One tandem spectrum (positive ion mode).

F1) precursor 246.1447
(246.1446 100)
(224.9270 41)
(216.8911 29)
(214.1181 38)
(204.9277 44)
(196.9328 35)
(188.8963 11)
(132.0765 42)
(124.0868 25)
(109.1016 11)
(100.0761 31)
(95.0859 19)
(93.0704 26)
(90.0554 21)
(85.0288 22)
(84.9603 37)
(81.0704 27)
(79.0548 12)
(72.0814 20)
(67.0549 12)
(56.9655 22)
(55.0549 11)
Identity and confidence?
Fragments with one fitting formula: 124.0868 C6H10N3+, 100.0761 C5H10NO+, 90.0554 C3H8NO2+, 85.0288 C4H5O2+, 81.0704 C6H9+, 79.0548 C6H7+, 72.0814 C4H10N+, 67.0549 C5H7+, 55.0549 C4H7+. Observed at 1.0 min.

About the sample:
Acquired on: Q Exactive
Method: C8 column, positive mode, Q Exactive
Run type: pooled QC
Dataset: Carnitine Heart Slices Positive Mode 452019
